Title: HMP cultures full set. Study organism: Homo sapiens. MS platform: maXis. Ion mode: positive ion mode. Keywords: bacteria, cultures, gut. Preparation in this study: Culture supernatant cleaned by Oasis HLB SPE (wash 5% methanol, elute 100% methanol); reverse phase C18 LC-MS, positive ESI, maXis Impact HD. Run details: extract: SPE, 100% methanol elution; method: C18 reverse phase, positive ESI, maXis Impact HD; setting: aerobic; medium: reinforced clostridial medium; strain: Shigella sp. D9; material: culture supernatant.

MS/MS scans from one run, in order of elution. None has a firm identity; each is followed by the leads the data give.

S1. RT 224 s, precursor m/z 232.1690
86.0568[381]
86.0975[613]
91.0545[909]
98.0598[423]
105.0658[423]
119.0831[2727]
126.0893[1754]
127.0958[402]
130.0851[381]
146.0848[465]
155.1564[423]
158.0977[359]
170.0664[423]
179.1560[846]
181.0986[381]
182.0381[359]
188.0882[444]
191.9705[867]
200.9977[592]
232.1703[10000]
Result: Ion formula probably C15H22NO+.

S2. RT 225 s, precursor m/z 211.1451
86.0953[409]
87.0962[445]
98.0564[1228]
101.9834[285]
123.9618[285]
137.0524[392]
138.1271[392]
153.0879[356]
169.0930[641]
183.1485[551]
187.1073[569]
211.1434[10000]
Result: The ion is C11H19N2O2+. This scan alone may not settle the call.

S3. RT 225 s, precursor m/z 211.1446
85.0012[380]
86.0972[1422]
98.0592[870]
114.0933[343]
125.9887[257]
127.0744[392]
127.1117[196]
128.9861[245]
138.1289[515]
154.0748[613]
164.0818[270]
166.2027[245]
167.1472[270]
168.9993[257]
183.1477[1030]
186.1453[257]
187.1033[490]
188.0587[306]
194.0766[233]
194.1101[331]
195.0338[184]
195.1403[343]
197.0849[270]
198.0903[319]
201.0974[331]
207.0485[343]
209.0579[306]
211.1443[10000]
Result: [M+H]+ of C11H18N2O2; a weak lead is Cyclo(proline-leucine), CC(C)CC1NC(=O)C2CCCN2C1=O or something close to it.

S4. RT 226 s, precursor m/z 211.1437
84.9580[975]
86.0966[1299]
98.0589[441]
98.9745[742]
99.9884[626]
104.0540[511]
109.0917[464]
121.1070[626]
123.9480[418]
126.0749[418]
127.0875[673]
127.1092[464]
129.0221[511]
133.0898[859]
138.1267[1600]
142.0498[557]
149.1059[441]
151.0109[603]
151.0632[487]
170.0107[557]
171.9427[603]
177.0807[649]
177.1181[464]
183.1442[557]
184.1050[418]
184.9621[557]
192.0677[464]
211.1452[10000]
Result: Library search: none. Formula: undetermined. Fragments with one fitting formula: 138.1267 C9H16N+, 86.0966 C5H12N+. Often a marker: 86.0966 (leucine or isoleucine immonium); isomers are possible.

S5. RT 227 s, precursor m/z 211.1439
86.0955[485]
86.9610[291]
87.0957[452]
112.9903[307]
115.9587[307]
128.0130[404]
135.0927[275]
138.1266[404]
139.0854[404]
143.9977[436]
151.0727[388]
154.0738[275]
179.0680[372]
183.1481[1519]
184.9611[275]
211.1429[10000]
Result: Ion C11H19N2O2+, likely [M+H]+ of C11H18N2O2; structure open.

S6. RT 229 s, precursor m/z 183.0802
77.0355[737]
86.0948[218]
92.0210[423]
100.9338[382]
105.0329[10000] (C7H5O+ benzoyl)
106.0362[750]
107.0420[355]
112.9561[355]
114.0899[300]
115.9612[259]
123.0735[437]
125.9340[218]
136.0932[355]
137.0674[259]
140.9785[287]
141.9596[409]
142.9565[396]
144.0526[478]
146.9932[341]
153.9555[423]
156.1285[341]
165.0418[341]
177.9871[327]
178.9994[205]
181.0951[423]
183.0804[7695] (C13H11O+ precursor)
Result: Likely Benzophenone, O=C(c1ccccc1)c1ccccc1 (C13H10O, [M+H]+). Likely class: Benzene and substituted derivatives. This scan alone may not settle the call.
Chance of each structure for C13H10O [M+H]+: Benzophenone, O=C(c1ccccc1)c1ccccc1, p=0.86; something else, p=0.14

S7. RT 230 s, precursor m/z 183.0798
104.0755[232]
105.0324[9360] (C7H5O+)
106.0365[1158]
113.9584[250]
115.0272[195]
141.9587[829]
146.9958[341]
165.0074[536]
180.9970[201]
183.0800[10000] (C13H11O+ precursor)
Result: Ion C13H11O+, likely [M+H]+ of C13H10O; structure open. This scan alone may not settle the call.
Chance of each structure for C13H10O [M+H]+: Benzophenone, O=C(c1ccccc1)c1ccccc1, p=0.20; something else, p=0.80

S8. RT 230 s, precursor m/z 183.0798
77.0349[246]
81.0331[285] (C5H5O+)
90.9456[181]
105.0328[7085] (C7H5O+)
106.0195[402]
106.0378[557]
107.9506[233]
113.0261[363]
120.0270[298]
123.0817[376]
128.9580[220]
128.9855[466]
130.0328[363]
135.1648[570]
140.9535[285]
141.9607[1166]
143.9688[246]
143.9942[285]
147.0057[712]
148.9760[259]
149.1229[311]
156.1371[583]
159.9627[505]
162.0072[324]
170.0123[453]
177.9783[207]
179.0249[259]
183.0804[10000] (C13H11O+ precursor)
Result: Tentatively Benzophenone, O=C(c1ccccc1)c1ccccc1 (C13H10O, [M+H]+). Likely class: Benzene and substituted derivatives.
Chance of each structure for C13H10O [M+H]+: Benzophenone, O=C(c1ccccc1)c1ccccc1, p=0.58; something else, p=0.42

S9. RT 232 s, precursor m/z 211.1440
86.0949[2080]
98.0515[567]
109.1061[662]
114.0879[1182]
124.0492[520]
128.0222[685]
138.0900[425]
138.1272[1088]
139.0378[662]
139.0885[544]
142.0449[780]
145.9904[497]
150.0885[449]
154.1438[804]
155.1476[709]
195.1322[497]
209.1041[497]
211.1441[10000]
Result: Ion C11H19N2O2+, likely [M+H]+ of C11H18N2O2; structure open.

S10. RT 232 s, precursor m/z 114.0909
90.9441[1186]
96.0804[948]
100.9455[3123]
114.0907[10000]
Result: The ion is C6H12NO+. May be an in-source fragment.

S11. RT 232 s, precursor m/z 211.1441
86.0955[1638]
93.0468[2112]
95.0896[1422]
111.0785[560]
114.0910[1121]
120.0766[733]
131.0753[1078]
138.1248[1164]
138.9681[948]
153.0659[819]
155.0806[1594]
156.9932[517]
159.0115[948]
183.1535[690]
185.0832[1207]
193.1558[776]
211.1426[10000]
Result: The ion is C11H19N2O2+.

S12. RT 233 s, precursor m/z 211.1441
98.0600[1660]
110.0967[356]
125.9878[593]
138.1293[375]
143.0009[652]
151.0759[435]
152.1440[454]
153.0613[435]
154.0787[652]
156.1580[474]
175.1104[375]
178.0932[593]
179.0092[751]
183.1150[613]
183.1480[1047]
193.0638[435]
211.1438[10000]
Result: Ion C11H19N2O2+, likely [M+H]+ of C11H18N2O2; structure open.

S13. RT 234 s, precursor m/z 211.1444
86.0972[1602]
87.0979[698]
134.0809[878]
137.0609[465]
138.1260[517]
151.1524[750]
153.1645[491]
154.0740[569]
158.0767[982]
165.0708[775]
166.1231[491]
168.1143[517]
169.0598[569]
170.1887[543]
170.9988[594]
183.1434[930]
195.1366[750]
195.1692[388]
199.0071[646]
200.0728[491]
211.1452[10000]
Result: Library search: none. Formula: undetermined. Losses from the precursor: CH3NO to 166.1231. Fragments with one fitting formula: 166.1231 C10H16NO+, 86.0972 C5H12N+. Often a marker: 86.0972 (leucine or isoleucine immonium); isomers are possible.

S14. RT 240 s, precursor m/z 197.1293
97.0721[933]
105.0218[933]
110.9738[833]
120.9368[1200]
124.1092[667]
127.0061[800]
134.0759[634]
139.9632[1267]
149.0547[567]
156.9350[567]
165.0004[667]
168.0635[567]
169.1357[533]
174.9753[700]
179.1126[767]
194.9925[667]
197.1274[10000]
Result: Ion formula probably C10H17N2O2+. This scan alone may not settle the call.

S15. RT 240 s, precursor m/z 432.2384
83.0500[1428]
86.0577[829]
86.0955[1257] (C5H12N+)
107.0861[1771] (C8H11+)
119.0846[10000] (C9H11+)
129.0568[629]
129.1033[657]
135.0806[6602] (C9H11O+)
142.0283[943]
147.0624[1000]
155.0880[685]
175.0436[714]
190.1180[829]
196.9823[629]
219.0169[829]
224.0614[914]
229.1540[800]
280.0766[685]
281.0143[657]
281.1367[1943] (C15H21O5+)
282.2147[943]
300.1240[943]
346.0934[857]
355.1888[800] (C22H27O4+)
380.6512[829]
415.2057[1600]
416.2272[1257]
426.7437[857]
Result: Ion formula probably C24H34NO6+.

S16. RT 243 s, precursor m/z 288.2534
85.1013[403] (C6H13+)
86.0956[1191] (C5H12N+)
88.0577[470]
88.0747[1761] (C4H10NO+)
89.0795[755]
95.0850[352]
106.0847[10000] (C4H12NO2+)
107.9933[319]
116.0672[386]
121.0277[436]
129.0954[470]
132.0758[235]
136.0878[268]
143.1197[470]
165.0926[470]
178.1288[621]
202.1095[721]
211.1389[319]
223.1566[252]
227.1717[285]
227.2031[3289]
228.0877[436]
228.2004[319]
247.0991[319]
251.1458[336]
265.0681[654]
270.2513[319]
288.2570[2786]
Result: [M+H]+ of C16H33NO3; a weak lead is Lauryl diethanolamide, CCCCCCCCCCCC(=O)N(CCO)CCO or something close to it. This scan alone may not settle the call.
Chance of each structure for C16H33NO3 [M+H]+: Lauryl diethanolamide, CCCCCCCCCCCC(=O)N(CCO)CCO, p=0.56; something else, p=0.44

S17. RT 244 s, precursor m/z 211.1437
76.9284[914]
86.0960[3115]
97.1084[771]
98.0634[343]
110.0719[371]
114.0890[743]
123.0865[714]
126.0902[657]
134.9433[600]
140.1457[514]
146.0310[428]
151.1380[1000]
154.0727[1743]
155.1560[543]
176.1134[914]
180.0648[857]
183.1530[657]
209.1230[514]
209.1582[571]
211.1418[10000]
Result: [M+H]+ of C11H18N2O2; a weak lead is Cyclo(proline-leucine), CC(C)CC1NC(=O)C2CCCN2C1=O or something close to it.

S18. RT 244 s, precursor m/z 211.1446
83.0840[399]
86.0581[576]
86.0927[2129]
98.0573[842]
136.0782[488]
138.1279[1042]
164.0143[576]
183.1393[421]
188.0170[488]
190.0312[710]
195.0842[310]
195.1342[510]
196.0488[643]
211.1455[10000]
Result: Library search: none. Formula: undetermined. Fragments with one fitting formula: 138.1279 C9H16N+, 83.0840 C6H11+.

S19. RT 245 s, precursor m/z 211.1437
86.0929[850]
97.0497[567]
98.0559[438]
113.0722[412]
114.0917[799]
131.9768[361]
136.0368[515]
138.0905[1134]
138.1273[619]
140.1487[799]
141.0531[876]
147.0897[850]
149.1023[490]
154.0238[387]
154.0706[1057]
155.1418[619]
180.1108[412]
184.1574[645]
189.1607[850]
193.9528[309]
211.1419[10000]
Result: [M+H]+ of C11H18N2O2; a weak lead is Cyclo(proline-leucine), CC(C)CC1NC(=O)C2CCCN2C1=O or something close to it.
